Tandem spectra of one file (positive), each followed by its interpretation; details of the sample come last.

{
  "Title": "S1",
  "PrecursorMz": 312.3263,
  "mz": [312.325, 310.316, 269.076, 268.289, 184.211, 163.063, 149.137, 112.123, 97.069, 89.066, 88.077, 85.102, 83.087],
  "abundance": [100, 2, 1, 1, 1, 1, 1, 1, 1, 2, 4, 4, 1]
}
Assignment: Tentative composition C20H42NO+. Elutes at 484 s.

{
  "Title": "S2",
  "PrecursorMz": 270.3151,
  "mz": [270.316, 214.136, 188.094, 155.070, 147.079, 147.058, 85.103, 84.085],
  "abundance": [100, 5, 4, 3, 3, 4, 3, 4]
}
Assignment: Tentative composition C18H40N+. Elutes at 496 s.

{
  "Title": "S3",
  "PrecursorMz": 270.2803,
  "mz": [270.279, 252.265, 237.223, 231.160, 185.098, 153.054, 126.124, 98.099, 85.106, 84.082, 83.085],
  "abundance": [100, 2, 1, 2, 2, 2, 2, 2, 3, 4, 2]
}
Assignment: Tentative composition C17H36NO+. Elutes at 494 s.

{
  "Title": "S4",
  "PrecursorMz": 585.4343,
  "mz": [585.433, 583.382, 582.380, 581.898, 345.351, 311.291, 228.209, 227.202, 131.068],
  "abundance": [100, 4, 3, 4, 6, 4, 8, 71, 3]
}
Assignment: Tentative composition C33H61O8+. A better scan would help confirm this. Elutes at 512 s.

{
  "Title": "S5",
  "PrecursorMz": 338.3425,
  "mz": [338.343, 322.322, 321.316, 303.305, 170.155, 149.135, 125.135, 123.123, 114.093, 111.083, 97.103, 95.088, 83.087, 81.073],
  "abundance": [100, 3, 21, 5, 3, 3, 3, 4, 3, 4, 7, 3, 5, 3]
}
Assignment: The ion is C22H44NO+. A better scan would help confirm this. Elutes at 503 s.

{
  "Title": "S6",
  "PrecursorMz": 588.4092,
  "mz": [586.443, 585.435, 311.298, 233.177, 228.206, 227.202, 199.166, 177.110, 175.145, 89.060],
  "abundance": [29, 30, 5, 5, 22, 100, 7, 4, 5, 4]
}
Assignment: Tentative composition C31H58NO9+. A better scan would help confirm this. Elutes at 513 s.

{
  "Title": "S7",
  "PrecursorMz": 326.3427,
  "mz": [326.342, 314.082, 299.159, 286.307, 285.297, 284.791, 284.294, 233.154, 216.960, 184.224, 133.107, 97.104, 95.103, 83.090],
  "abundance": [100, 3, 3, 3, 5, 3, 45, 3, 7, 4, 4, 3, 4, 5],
  "assignment": ["C21H44NO+ (precursor)", "", "", "", "", "", "C18H38NO+ (C3H6 lost)", "", "", "", "", "", "", ""]
}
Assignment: The ion is C21H44NO+. A better scan would help confirm this. Confidence 0.91. Elutes at 507 s.
Ranked candidates for C21H43NO [M+H]+: 10% N-propan-2-yloctadecanamide, CCCCCCCCCCCCCCCCCC(=O)NC(C)C; 5% 16-methyl-N-propan-2-ylheptadecanamide, CC(C)CCCCCCCCCCCCCCC(=O)NC(C)C; 85% other

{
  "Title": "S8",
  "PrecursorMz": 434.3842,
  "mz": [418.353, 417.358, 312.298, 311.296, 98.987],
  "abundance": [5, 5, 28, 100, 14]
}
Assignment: The ion is C24H52NO5+. Much of the strong signal is not assigned to this ion. Elutes at 492 s.

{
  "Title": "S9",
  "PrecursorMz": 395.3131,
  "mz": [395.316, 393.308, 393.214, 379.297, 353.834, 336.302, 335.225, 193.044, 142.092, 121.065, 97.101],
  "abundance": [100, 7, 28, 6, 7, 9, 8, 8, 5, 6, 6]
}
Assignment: Tentative composition C24H43O4+. A better scan would help confirm this. Elutes at 494 s.

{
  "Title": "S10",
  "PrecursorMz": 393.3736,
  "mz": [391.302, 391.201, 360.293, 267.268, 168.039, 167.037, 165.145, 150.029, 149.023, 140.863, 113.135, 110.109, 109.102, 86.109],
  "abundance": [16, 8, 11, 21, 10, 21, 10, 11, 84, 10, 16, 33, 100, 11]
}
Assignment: Tentative composition C26H49O2+. A better scan would help confirm this. Elutes at 502 s.

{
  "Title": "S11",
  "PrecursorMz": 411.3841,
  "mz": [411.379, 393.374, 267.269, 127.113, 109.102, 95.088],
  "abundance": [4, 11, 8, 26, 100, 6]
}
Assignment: The ion is C26H51O3+. A better scan would help confirm this. Elutes at 502 s.

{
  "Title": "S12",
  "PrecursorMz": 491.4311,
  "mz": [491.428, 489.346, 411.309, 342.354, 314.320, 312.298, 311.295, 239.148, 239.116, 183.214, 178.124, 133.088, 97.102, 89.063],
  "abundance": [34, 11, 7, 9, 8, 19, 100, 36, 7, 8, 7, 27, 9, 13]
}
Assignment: The ion is C28H59O6+. A better scan would help confirm this. Much of the strong signal is not assigned to this ion. Elutes at 510 s.

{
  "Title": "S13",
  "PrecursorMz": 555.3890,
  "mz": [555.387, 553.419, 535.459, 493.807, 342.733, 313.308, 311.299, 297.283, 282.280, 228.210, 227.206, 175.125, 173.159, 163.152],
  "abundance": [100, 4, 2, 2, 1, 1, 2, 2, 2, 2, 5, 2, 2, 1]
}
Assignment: Tentative composition C29H56NaO8+. This ion alone may not settle the call. Elutes at 512 s.

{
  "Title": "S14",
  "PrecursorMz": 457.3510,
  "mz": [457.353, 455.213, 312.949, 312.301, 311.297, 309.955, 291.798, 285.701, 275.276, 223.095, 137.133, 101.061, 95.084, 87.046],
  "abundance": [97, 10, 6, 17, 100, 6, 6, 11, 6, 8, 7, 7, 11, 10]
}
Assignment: Tentative composition C26H49O6+. A better scan would help confirm this. Elutes at 485 s.

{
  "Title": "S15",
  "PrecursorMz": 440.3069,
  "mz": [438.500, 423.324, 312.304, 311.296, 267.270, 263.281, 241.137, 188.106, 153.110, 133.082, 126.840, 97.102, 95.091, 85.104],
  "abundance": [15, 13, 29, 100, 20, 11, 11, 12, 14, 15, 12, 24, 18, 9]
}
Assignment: No annotation. Elutes at 478 s.

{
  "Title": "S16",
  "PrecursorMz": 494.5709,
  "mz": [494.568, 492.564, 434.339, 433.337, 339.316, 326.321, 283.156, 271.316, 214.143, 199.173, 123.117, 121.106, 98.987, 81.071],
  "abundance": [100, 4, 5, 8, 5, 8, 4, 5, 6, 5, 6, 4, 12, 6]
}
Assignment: Small ions: 123.117 C9H15+. Elutes at 507 s.

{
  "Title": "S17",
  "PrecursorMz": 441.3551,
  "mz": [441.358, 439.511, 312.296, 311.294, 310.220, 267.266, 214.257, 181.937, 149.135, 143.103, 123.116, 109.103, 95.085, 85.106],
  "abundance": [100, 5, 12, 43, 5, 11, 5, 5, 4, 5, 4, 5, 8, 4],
  "assignment": ["C26H49O5+ (precursor)", "", "", "C20H39O2+", "", "C18H35O+", "", "", "", "", "C9H15+", "", "C7H11+", ""]
}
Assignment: Tentative composition C26H49O5+. A better scan would help confirm this. Confidence 0.69. Elutes at 479 s.
Ranked candidates for C26H48O5 [M+H]+: 13% 2-[2-(2-methylprop-2-enoyloxy)ethoxy]ethyl octadecanoate, C=C(C)C(=O)OCCOCCOC(=O)CCCCCCCCCCCCCCCCC; 87% other

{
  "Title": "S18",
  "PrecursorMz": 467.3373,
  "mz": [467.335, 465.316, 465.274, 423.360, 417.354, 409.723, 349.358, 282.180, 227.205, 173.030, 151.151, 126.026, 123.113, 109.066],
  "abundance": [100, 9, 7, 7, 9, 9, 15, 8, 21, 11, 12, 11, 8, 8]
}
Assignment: Tentative composition C27H47O6+. A better scan would help confirm this. Elutes at 510 s.

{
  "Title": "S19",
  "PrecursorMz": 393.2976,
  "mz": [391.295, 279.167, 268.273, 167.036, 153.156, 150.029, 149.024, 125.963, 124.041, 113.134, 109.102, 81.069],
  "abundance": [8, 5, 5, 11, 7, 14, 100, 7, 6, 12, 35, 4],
  "assignment": ["", "", "", "", "", "", "C8H5O3+", "", "", "", "", "C6H9+"]
}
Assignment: Tentative composition C24H41O4+. A better scan would help confirm this. Confidence 0.74. Elutes at 502 s.

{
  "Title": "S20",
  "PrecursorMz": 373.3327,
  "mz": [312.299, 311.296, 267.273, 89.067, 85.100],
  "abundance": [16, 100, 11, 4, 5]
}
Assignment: The ion is C22H45O4+. A better scan would help confirm this. Elutes at 494 s.

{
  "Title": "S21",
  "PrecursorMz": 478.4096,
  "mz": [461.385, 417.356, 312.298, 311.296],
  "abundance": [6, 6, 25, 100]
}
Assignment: The ion is C26H56NO6+. Much of the strong signal is not assigned to this ion. Elutes at 492 s.

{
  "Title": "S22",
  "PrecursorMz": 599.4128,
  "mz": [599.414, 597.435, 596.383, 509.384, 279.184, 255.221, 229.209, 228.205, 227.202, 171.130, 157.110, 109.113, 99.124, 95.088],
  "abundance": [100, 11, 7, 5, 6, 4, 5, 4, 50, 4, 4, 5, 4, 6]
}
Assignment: Tentative composition C33H59O9+. A better scan would help confirm this. Elutes at 511 s.

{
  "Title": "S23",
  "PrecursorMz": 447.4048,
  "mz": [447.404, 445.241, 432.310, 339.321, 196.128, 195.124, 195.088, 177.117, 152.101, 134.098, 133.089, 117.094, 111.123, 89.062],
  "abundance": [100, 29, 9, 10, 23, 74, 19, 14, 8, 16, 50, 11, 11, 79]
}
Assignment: The ion is C26H55O5+. A better scan would help confirm this. Much of the strong signal is not assigned to this ion. Elutes at 512 s.

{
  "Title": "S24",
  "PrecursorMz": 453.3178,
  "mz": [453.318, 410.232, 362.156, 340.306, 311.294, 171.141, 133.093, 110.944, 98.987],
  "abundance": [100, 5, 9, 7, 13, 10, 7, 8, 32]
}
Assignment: The ion is C24H46NaO6+. This ion alone may not settle the call. Elutes at 484 s.

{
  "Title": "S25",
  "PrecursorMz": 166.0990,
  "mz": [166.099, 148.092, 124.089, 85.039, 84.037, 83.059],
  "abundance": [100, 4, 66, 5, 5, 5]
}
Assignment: Mass differences fit C2H2O to 124.089. Small ions: 85.039 C3H5N2O+. Elutes at 509 s.

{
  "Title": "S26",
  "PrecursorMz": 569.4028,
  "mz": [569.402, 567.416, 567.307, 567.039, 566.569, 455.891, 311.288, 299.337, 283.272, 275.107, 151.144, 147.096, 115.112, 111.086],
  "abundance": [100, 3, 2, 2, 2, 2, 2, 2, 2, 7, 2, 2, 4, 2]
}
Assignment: Tentative composition C30H58NaO8+. A better scan would help confirm this. Elutes at 512 s.

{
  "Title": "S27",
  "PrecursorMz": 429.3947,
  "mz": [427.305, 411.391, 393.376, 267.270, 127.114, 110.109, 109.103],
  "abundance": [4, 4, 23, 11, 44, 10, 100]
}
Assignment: The ion is C26H53O4+. A better scan would help confirm this. Elutes at 503 s.

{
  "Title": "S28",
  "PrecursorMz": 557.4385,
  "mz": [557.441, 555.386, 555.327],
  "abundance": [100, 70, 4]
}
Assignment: Tentative composition C30H62NaO7+. This ion alone may not settle the call. Elutes at 511 s.

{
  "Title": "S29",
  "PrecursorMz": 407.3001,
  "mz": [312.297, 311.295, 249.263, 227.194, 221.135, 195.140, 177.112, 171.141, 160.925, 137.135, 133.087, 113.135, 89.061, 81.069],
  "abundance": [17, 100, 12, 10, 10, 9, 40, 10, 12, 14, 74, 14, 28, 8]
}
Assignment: Likely formula C21H42O7 ([M+H]+, ion C21H43O7+). Elutes at 479 s.

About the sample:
Species: Homo sapiens
Instrument: maXis
Study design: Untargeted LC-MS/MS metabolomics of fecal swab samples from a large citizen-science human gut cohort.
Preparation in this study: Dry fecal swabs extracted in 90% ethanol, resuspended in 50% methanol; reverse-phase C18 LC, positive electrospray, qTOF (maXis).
This injection: material: feces; extract: 90% ethanol, resuspended in 50% methanol
Project: AmericanGut3K dataset
MassIVE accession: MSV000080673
